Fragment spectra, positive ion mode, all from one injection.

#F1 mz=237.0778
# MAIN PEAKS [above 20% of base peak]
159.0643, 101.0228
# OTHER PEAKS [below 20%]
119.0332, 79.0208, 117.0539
Tentative formulas, best first: C9H17O5S+, score 0.89. The first would be C9H16O5S as [M+H]+. Assuming C9H17O5S+: main product ions: 159.0643 C7H11O4+, 119.0332 C4H7O4+, 117.0539 C5H9O3+, 101.0228 C4H5O3+, 79.0208 C2H7OS+. Elutes at 1.3 min.

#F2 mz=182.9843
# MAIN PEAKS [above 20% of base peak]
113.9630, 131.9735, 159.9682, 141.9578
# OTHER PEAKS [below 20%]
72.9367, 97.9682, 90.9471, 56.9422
Likely inorganic or metal-containing ion. (p = 0.80). Elutes at 1.6 min.

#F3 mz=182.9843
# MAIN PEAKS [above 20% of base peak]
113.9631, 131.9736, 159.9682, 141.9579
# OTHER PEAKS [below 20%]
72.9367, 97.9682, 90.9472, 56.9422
Likely inorganic or metal-containing ion. (p = 0.80). Elutes at 1.5 min.

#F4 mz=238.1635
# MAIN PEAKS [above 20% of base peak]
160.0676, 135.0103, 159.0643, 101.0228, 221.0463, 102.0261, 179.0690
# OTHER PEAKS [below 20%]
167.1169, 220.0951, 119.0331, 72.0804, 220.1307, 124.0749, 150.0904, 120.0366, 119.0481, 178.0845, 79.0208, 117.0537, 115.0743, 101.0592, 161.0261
Ion formula probably C10H24NO5+. This ion alone may not settle the call. Elutes at 1.2 min.

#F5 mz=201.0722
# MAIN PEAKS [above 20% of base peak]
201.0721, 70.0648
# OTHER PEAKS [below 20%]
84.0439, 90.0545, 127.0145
No confident match or formula. Elutes at 1.2 min.

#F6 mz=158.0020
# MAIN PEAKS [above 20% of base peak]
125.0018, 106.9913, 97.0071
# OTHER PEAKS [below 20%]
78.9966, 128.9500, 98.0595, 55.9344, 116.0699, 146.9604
Unknown. Elutes at 1.5 min.

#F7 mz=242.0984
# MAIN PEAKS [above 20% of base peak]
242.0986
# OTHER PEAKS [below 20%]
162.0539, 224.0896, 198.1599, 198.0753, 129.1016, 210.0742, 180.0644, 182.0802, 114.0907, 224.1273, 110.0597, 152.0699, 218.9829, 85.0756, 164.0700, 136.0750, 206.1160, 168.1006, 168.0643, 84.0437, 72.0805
The ion is C9H17NNaO5+. This ion alone may not settle the call. Elutes at 1.2 min.

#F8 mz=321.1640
# MAIN PEAKS [above 20% of base peak]
321.1631 [C13H25N2O7+ precursor], 303.1547, 194.0800 [C10H12NO3+ loss of C3H13NO4], 289.1389, 271.1273 [C12H19N2O5+ loss of CH6O2]
# OTHER PEAKS [below 20%]
134.0594 [C8H8NO+ loss of C5H17NO6], 235.1069 [C12H15N2O3+ loss of CH10O4], 212.0901 [C10H14NO4+ loss of C3H11NO3], 168.0648 [C8H10NO3+ loss of C5H15NO4], 135.0435 [C8H7O2+ loss of C5H18N2O5], 193.0966 [C10H13N2O2+ loss of C3H12O5], 152.0703 [C8H10NO2+ loss of C5H15NO5], 126.0544 [C6H8NO2+ loss of C7H17NO5], 110.0595 [C6H8NO+], 253.1170 [C12H17N2O4+ loss of CH8O3], 85.0279 [C4H5O2+], 59.0604 [C2H7N2+], 138.0540 [C7H8NO2+ loss of C6H17NO5], 128.0698 [C6H10NO2+ loss of C7H15NO5], 60.0444 [C2H6NO+], 304.1401, 177.0646
C13H25N2O7+; most likely C13H24N2O7 as [M+H]+. No structure assigned. (p = 0.95). Elutes at 1.3 min.

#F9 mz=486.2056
# MAIN PEAKS [above 20% of base peak]
223.1064 [C11H15N2O3+], 486.2055 [C21H32N3O10+ precursor], 468.1950 [C21H30N3O9+ loss of H2O]
# OTHER PEAKS [below 20%]
259.1274 [C11H19N2O5+], 241.1168 [C11H17N2O4+], 163.0855 [C9H11N2O+], 208.0830 [C10H12N2O3+•], 227.1008 [C10H15N2O4+], 453.1713, 450.1844 [C21H28N3O8+ loss of 2 H2O], 386.1899 [C17H28N3O7+ loss of C4H4O3], 221.0907 [C11H13N2O3+], 149.0700 [C8H9N2O+]
Ion formula probably C21H32N3O10+. (p = 0.59). Elutes at 1.2 min.

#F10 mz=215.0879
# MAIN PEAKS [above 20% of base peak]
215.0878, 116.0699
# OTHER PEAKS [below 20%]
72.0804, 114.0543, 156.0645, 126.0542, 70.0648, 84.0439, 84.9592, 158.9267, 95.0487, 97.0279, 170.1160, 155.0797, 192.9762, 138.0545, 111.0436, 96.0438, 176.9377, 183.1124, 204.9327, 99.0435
By mass alone: 156.0645 C7H10NO3+, 138.0545 C7H8NO2+, 96.0438 C5H6NO+, 84.0439 C4H6NO+. Commonly read as 84.0439 (glutamate or glutamine fragment), though other structures fit. Elutes at 1.4 min.

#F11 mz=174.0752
# MAIN PEAKS [above 20% of base peak]
132.0648 [C5H10NO3+ loss of C2H2O], 100.0387 [C4H6NO2+ loss of C3H6O2], 142.0491 [C6H8NO3+ loss of CH4O]
# OTHER PEAKS [below 20%]
174.0756 [C7H12NO4+ precursor], 114.0543 [C5H8NO2+ loss of C2H4O2], 96.0438 [C5H6NO+ loss of C2H6O3], 72.0440 [C3H6NO+ loss of C4H6O3], 156.0644 [C7H10NO3+ loss of H2O]
C7H12NO4+; most likely C7H11NO4 as [M+H]+. No structure assigned. (p = 0.89). Elutes at 1.6 min.

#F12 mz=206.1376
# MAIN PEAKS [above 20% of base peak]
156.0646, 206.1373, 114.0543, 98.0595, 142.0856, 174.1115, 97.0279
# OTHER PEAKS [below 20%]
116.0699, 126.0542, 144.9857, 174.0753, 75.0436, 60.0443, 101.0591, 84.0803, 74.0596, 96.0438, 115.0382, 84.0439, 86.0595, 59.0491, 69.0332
C9H20NO4+; most likely C9H19NO4 as [M+H]+. No structure assigned. Elutes at 1.2 min.

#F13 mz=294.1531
# MAIN PEAKS [above 20% of base peak]
262.1271 [C11H20NO6+ loss of CH4O], 244.1169 [C11H18NO5+ loss of CH6O2]
# OTHER PEAKS [below 20%]
249.1215, 226.1064 [C11H16NO4+ loss of CH8O3], 124.0753 [C7H10NO+ loss of C5H14O6], 111.0432 [C6H7O2+ loss of C6H17NO5], 74.0597 [C3H8NO+], 277.1181, 98.0596 [C5H8NO+ loss of C7H16O6], 97.0279 [C5H5O2+ loss of C7H19NO5], 70.0648 [C4H8N+], 276.1226, 85.0281 [C4H5O2+], 72.9622, 160.0957 [C7H14NO3+ loss of C5H10O4], 184.0954 [C9H14NO3+ loss of C3H10O4], 139.0385 [C7H7O3+ loss of C5H17NO4], 129.0538 [C6H9O3+ loss of C6H15NO4], 148.0749 [C9H10NO+ loss of C3H14O6], 174.1117 [C8H16NO3+ loss of C4H8O4], 182.0802 [C9H12NO3+ loss of C3H12O4], 130.0857 [C6H12NO2+ loss of C6H12O5]
C12H24NO7+; most likely C12H23NO7 as [M+H]+. No structure assigned. (p = 0.88). Elutes at 1.6 min.

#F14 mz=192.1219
# MAIN PEAKS [above 20% of base peak]
99.0435 [C5H7O2+ loss of C3H11NO2], 65.0384 [C5H5+ loss of C3H13NO4], 60.0443 [C2H6NO+ loss of C6H12O3], 160.0959 [C7H14NO3+ loss of CH4O], 131.0065, 104.0700 [C4H10NO2+ loss of C4H8O2], 93.0330 [C6H5O+ loss of C2H13NO3], 192.1209 [C8H18NO4+ precursor], 118.0855 [C5H12NO2+ loss of C3H6O2], 74.0596 [C3H8NO+ loss of C5H10O3], 84.0439 [C4H6NO+ loss of C4H12O3], 143.0696 [C7H11O3+ loss of CH7NO], 66.0417, 130.0128
# OTHER PEAKS [below 20%]
94.0362, 129.0094, 113.0590 [C6H9O2+ loss of C2H9NO2], 71.0487 [C4H7O+ loss of C4H11NO3], 97.0643 [C6H9O+ loss of C2H9NO3], 128.0698 [C6H10NO2+ loss of C2H8O2], 100.9962, 142.0855 [C7H12NO2+ loss of CH6O2]
C8H18NO4+; most likely C8H17NO4 as [M+H]+. No structure assigned. (p = 0.86). Elutes at 1.2 min.

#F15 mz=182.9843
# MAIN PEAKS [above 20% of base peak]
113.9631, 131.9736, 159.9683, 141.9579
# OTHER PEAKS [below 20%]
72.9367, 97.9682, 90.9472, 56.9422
Likely inorganic or metal-containing ion. (p = 0.80). Elutes at 1.4 min.

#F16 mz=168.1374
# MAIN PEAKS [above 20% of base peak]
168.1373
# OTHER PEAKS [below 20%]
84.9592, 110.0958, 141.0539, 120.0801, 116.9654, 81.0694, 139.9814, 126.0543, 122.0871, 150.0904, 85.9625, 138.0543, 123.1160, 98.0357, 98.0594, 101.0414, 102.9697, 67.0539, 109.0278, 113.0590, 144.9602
The ion is C10H18NO+. Elutes at 1.6 min.

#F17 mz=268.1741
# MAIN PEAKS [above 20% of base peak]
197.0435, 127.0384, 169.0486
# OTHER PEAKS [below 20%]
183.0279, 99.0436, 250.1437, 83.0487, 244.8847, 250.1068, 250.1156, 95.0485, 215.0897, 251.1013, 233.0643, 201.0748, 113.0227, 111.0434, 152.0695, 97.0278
By mass alone: 95.0485 C6H7O+, 83.0487 C5H7O+. Elutes at 1.3 min.

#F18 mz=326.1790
# MAIN PEAKS [above 20% of base peak]
194.1026, 236.1114 [C9H18NO6+ loss of C4H10O2], 309.1049, 231.0841 [C10H15O6+ loss of C3H13NO2], 139.0382 [C7H7O3+ loss of C6H21NO5], 308.1504, 308.1169, 223.1065, 127.0386 [C6H7O3+ loss of C7H21NO5], 128.1062, 223.1427, 217.0690, 199.0586, 171.0638 [C8H11O4+ loss of C5H17NO4], 308.0737, 111.0434 [C6H7O2+], 85.0279 [C4H5O2+], 281.1117, 266.1227 [C10H20NO7+ loss of C3H8O], 97.0279 [C5H5O2+], 70.0648, 309.1412
Ion formula probably C13H28NO8+. The call may need more than this one scan. (p = 0.73). Elutes at 1.7 min.

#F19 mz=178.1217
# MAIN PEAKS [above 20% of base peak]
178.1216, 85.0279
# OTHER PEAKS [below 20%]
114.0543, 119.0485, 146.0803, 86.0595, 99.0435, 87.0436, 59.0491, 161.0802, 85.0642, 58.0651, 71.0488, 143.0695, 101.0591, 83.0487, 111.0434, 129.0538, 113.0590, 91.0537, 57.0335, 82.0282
C11H16NO+; most likely C11H15NO as [M+H]+. No structure assigned. Elutes at 1.3 min.

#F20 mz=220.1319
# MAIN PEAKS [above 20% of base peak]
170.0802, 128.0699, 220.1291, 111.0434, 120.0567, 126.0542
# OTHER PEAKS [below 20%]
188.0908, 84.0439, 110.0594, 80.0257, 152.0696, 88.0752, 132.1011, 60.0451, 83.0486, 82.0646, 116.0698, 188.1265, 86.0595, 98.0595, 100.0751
By mass alone: 152.0696 C8H10NO2+, 132.1011 C6H14NO2+, 128.0699 C6H10NO2+, 126.0542 C6H8NO2+, 116.0698 C5H10NO2+, 111.0434 C6H7O2+, 110.0594 C6H8NO+, 88.0752 C4H10NO+, 84.0439 C4H6NO+, 83.0486 C5H7O+, 82.0646 C5H8N+. Elutes at 1.6 min.

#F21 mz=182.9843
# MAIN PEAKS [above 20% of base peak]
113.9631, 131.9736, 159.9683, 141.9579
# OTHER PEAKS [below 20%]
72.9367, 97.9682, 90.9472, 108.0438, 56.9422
Likely inorganic or metal-containing ion. (p = 0.80). Elutes at 1.3 min.

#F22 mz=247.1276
# MAIN PEAKS [above 20% of base peak]
72.0804 [C4H10N+ loss of C6H9NO5], 118.0855 [C5H12NO2+ loss of C5H7NO3], 84.0439 [C4H6NO+ loss of C6H13NO4], 184.0959 [C9H14NO3+ loss of CH5NO2], 170.0802 [C8H12NO3+ loss of C2H7NO2], 130.0492 [C5H8NO3+ loss of C5H11NO2], 230.1053
# OTHER PEAKS [below 20%]
247.1294 [C10H19N2O5+ precursor], 156.1010 [C8H14NO2+ loss of C2H5NO3], 224.9304
[M+H]+ of C10H18N2O5; best candidate, uncertain: gamma-glutamylvaline, CC(C)C(NC(=O)CCC(N)C(=O)O)C(=O)O. Class: Carboxylic acids and derivatives. (p = 0.70). Elutes at 1.5 min.
Possible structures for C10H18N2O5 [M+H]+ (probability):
0.70 gamma-glutamylvaline, CC(C)C(NC(=O)CCC(N)C(=O)O)C(=O)O
0.04 2-amino-5-[[(1S)-1-carboxybutyl]amino]-5-oxopentanoic acid, CCCC(NC(=O)CCC(N)C(=O)O)C(=O)O
0.26 something else

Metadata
Source given for the study: environmental samples
Sample: material: algae extract 15% in marine DOM; extract: PPL solid-phase extraction; method: laboratory 30
Title: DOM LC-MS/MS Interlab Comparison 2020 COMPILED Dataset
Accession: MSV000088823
